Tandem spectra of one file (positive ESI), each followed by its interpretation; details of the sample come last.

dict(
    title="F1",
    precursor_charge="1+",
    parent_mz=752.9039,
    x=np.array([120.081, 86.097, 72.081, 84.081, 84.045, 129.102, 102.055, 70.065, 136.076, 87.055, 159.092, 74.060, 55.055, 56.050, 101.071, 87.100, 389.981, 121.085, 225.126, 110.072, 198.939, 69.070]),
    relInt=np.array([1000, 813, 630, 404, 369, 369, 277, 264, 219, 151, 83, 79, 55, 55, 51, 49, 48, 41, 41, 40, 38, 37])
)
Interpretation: By mass alone: 159.092 C10H11N2+, 120.081 C8H10N+, 102.055 C4H8NO2+, 101.071 C4H9N2O+, 87.055 C3H7N2O+, 86.097 C5H12N+, 84.081 C5H10N+, 84.045 C4H6NO+, 74.060 C3H8NO+, 72.081 C4H10N+, 70.065 C4H8N+, 56.050 C3H6N+, 55.055 C4H7+. No formula scored well. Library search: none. tR 6.1 min.

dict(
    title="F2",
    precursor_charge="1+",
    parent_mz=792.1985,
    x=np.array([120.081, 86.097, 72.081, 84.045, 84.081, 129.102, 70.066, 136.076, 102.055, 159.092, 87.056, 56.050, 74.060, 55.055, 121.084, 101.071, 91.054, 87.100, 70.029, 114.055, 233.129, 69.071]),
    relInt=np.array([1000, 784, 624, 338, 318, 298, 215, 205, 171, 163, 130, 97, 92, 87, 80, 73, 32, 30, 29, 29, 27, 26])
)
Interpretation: By mass alone: 159.092 C10H11N2+, 136.076 C8H10NO+, 120.081 C8H10N+, 102.055 C4H8NO2+, 101.071 C4H9N2O+, 87.056 C3H7N2O+, 86.097 C5H12N+, 84.081 C5H10N+, 84.045 C4H6NO+, 74.060 C3H8NO+, 72.081 C4H10N+, 70.066 C4H8N+, 56.050 C3H6N+, 55.055 C4H7+. No formula scored well. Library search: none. tR 6.1 min.

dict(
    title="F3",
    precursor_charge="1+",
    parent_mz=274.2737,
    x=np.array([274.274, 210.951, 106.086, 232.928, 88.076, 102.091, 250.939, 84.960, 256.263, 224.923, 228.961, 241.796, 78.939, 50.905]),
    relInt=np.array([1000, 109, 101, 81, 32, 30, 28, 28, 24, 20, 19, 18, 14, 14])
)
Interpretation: The ion is C16H36NO2+. tR 6.1 min.

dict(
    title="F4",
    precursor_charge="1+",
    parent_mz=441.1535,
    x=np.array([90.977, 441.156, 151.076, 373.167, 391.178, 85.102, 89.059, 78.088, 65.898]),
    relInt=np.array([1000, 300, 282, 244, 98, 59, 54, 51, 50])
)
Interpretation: By mass alone: 89.059 C4H9O2+, 85.102 C6H13+. No formula scored well. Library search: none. tR 6.2 min.

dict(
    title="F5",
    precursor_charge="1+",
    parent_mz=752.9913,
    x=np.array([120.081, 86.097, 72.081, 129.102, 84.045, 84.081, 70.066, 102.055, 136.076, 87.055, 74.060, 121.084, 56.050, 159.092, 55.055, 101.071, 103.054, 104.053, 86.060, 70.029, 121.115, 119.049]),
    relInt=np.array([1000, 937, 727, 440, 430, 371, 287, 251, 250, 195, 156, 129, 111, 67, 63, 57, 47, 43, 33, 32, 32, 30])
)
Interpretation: By mass alone: 159.092 C10H11N2+, 129.102 C6H13N2O+, 120.081 C8H10N+, 102.055 C4H8NO2+, 101.071 C4H9N2O+, 87.055 C3H7N2O+, 86.097 C5H12N+, 84.081 C5H10N+, 84.045 C4H6NO+, 74.060 C3H8NO+, 72.081 C4H10N+, 70.066 C4H8N+, 56.050 C3H6N+, 55.055 C4H7+. No formula scored well. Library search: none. tR 6.0 min.

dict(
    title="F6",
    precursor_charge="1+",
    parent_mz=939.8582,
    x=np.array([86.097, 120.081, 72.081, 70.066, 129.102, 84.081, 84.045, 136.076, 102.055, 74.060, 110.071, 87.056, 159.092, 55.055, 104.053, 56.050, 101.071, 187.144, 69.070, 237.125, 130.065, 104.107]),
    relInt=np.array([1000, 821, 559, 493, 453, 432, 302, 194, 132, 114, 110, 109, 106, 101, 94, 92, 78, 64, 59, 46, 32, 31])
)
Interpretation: By mass alone: 159.092 C10H11N2+, 136.076 C8H10NO+, 129.102 C6H13N2O+, 120.081 C8H10N+, 110.071 C5H8N3+, 102.055 C4H8NO2+, 101.071 C4H9N2O+, 87.056 C3H7N2O+, 86.097 C5H12N+, 84.081 C5H10N+, 84.045 C4H6NO+, 74.060 C3H8NO+, 72.081 C4H10N+, 70.066 C4H8N+, 69.070 C5H9+, 56.050 C3H6N+, 55.055 C4H7+. No formula scored well. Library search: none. tR 5.9 min.

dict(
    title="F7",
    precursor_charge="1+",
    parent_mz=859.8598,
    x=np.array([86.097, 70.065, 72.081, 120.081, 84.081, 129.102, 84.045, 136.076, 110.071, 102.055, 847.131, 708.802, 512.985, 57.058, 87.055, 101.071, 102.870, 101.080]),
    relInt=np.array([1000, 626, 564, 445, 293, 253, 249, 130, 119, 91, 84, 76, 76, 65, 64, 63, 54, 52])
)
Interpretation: By mass alone: 136.076 C8H10NO+, 120.081 C8H10N+, 110.071 C5H8N3+, 102.055 C4H8NO2+, 101.071 C4H9N2O+, 87.055 C3H7N2O+, 86.097 C5H12N+, 84.081 C5H10N+, 84.045 C4H6NO+, 72.081 C4H10N+, 70.065 C4H8N+. No formula scored well. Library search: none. tR 6.2 min.

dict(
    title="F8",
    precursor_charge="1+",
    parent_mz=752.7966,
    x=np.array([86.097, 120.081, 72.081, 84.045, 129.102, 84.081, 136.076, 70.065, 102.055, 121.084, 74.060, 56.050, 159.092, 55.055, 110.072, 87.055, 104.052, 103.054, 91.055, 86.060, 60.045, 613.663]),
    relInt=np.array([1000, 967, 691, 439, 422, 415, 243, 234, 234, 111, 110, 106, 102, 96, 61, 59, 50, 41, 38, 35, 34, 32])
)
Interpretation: By mass alone: 159.092 C10H11N2+, 120.081 C8H10N+, 102.055 C4H8NO2+, 87.055 C3H7N2O+, 86.097 C5H12N+, 84.081 C5H10N+, 84.045 C4H6NO+, 74.060 C3H8NO+, 72.081 C4H10N+, 70.065 C4H8N+, 56.050 C3H6N+, 55.055 C4H7+. Ranked ion formulas (unconfirmed): C48H102N3O2+, score 0.14. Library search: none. tR 5.9 min.
